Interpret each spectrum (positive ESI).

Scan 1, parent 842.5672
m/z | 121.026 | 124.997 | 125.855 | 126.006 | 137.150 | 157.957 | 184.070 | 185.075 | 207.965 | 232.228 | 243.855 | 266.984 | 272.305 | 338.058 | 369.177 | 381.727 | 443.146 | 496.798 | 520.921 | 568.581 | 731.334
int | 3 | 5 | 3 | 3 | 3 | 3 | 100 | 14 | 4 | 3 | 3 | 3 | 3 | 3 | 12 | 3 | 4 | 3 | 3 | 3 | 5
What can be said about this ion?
Ion formula probably C47H82NNaO8P+. (p = 0.61). Observed at 50.5 min.

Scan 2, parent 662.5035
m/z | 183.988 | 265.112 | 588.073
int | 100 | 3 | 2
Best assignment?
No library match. Formula candidates: C36H72NO7S+ (70% of fragment height). Observed at 46.7 min.

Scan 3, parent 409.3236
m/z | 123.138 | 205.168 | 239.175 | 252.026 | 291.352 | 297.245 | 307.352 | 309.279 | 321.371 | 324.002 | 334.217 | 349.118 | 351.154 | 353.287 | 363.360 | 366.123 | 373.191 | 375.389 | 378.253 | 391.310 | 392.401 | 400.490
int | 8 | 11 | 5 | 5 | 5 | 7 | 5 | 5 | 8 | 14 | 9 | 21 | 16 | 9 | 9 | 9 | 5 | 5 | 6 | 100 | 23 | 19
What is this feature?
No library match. Formula candidates: C27H41N2O+ (18% of fragment height). Observed at 39.6 min.

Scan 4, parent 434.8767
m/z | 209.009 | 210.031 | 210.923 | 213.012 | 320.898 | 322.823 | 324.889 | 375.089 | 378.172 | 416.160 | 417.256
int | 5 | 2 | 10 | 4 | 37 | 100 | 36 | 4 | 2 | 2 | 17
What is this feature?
Reads as inorganic or metal-containing ion. A better scan would help confirm this. (p = 0.78). Observed at 3.8 min.

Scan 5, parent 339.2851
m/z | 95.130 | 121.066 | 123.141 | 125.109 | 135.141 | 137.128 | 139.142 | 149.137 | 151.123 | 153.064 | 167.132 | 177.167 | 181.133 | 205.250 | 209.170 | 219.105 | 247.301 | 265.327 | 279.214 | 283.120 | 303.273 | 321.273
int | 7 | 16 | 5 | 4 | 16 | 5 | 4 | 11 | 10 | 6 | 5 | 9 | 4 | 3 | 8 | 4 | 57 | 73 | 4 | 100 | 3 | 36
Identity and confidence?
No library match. No formula scored well. Mass differences fit H2O to 321.273. Fragments with one fitting formula: 151.123 C9H15N2+. Observed at 16.6 min.

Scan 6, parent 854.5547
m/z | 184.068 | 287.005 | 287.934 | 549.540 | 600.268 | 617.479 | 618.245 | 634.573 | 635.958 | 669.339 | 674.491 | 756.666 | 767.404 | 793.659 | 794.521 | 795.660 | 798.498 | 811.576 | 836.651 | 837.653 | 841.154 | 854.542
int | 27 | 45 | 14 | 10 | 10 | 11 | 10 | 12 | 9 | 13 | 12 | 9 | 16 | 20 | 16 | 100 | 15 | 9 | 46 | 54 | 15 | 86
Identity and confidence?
Ion formula probably C46H81NO11P+. Some main peaks are unassigned, so the spectrum may be mixed. Observed at 44.5 min.

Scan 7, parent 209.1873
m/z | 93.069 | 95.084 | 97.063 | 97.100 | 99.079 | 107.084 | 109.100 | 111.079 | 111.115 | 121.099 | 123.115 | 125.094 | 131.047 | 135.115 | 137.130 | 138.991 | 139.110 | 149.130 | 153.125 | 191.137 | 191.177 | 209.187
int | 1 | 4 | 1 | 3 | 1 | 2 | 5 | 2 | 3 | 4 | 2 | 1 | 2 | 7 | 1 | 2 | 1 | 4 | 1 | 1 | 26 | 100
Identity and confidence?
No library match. Formula candidates: C12H26NaO+ (56% of fragment height). Mass differences fit H2O to 191.177. Observed at 16.8 min.

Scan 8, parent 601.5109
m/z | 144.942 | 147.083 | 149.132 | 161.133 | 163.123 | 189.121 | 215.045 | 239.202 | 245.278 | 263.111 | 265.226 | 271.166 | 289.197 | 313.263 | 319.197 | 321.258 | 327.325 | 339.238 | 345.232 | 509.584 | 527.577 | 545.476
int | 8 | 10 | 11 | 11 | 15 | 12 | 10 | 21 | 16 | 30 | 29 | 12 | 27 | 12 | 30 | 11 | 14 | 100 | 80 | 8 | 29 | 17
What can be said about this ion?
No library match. No formula scored well. Fragments with one fitting formula: 163.123 C10H15N2+, 161.133 C12H17+, 149.132 C11H17+. Observed at 47.0 min.

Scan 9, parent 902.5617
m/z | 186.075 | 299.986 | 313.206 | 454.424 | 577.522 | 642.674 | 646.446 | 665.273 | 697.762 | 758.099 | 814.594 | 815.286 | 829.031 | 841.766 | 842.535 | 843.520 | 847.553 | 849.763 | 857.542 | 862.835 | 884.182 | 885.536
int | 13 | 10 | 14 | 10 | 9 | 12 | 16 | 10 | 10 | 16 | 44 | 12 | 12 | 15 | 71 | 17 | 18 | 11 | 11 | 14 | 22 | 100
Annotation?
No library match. No formula scored well. Mass differences fit NH3 to 885.536, CH3NO to 857.542. Observed at 46.5 min.

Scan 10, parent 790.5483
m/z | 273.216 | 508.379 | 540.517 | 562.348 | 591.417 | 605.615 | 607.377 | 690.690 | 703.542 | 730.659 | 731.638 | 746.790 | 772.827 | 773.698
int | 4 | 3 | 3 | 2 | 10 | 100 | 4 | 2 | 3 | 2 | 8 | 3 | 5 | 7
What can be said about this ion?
Ion formula probably C42H79NO10P+. The selected precursor is its M+2 isotope peak. Observed at 20.0 min.

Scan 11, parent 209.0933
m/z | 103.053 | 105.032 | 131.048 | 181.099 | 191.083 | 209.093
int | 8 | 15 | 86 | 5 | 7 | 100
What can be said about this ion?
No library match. Formula candidates: C13H14NaO+ (66% of fragment height). Mass differences fit C6H6 to 131.048. Observed at 8.9 min.

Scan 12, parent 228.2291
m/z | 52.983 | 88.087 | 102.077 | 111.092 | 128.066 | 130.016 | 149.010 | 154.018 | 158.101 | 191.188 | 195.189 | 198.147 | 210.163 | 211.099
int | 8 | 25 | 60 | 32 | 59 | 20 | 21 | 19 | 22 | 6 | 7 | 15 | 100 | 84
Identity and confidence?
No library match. No formula scored well. Observed at 19.6 min.

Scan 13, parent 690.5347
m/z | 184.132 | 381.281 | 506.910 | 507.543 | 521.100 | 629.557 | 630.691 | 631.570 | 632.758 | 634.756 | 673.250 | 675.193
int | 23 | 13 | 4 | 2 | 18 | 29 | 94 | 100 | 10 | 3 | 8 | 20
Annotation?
Reads as inorganic or metal-containing ion. (p = 0.65). Observed at 52.9 min.

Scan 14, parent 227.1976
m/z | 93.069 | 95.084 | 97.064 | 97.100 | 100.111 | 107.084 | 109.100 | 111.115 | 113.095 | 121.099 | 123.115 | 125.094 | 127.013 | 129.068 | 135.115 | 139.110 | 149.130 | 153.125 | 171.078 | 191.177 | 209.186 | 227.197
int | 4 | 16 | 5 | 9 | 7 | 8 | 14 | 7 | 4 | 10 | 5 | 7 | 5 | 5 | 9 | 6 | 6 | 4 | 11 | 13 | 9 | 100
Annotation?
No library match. No formula scored well. Mass differences fit 2 H2O to 191.177. Observed at 16.5 min.

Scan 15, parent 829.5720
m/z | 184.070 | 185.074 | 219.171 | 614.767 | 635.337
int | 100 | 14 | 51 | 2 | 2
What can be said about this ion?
Ion formula probably C42H83N2NaO10P+. This ion alone may not settle the call. (p = 0.58). Observed at 46.3 min.

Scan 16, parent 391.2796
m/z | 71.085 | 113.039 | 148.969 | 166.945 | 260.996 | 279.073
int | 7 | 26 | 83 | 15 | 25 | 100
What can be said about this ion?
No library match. No formula scored well. Fragments with one fitting formula: 113.039 C9H5+, 71.085 C5H11+. Observed at 33.3 min.

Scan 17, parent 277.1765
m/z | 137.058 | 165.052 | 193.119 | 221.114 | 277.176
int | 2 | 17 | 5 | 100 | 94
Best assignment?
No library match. No formula scored well. Mass differences fit C4H8 to 221.114. Observed at 10.5 min.

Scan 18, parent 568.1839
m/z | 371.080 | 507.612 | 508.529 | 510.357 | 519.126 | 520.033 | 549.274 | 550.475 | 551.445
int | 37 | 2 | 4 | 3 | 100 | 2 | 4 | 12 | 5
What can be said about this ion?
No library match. Formula candidates: C29H30NO11+ (42% of fragment height). Observed at 34.2 min.

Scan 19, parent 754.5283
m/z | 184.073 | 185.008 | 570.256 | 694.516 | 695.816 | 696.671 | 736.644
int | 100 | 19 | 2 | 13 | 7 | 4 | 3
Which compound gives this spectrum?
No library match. Formula candidates: C42H78NO6P2+ (63% of fragment height). Observed at 48.8 min.

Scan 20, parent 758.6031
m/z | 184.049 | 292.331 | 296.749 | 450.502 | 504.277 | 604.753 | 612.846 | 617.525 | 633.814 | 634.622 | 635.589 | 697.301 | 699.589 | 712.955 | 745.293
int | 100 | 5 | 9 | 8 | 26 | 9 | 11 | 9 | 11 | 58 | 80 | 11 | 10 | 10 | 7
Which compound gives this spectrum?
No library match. Formula candidates: C43H85NO7P+ (55% of fragment height). Observed at 58.5 min.

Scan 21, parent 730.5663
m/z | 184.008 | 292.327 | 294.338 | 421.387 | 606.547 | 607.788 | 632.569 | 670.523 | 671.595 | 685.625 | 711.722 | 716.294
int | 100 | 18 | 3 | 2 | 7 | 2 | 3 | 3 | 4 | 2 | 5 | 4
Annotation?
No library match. Formula candidates: C41H82NO5P2+ (49% of fragment height). Observed at 54.2 min.

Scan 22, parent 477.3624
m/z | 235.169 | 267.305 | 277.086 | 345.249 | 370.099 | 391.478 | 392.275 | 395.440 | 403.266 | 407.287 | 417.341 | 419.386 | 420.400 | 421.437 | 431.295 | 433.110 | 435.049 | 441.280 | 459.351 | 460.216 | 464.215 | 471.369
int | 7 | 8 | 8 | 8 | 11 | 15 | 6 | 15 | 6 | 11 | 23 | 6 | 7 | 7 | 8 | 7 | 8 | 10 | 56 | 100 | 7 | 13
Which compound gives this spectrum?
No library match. No formula scored well. Mass differences fit H2O to 459.351, C2H4O2 to 417.341. Observed at 39.5 min.

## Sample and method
Species: Homo sapiens
Mass spectrometer: LTQ Orbitrap Velos
Sample metadata: material: cultured lung cells, lipid extract; extract: MPLEx chloroform/methanol, organic phase (lipids); time: 24 h; strain: Calu-3; method: lipidomics LC-MS/MS, positive mode, C18 column, LTQ Orbitrap Velos; treatment: pandemic H1N1 influenza virus (Cal04)
Project: Human Calu-3 cell lipidome response to H1N1
Repository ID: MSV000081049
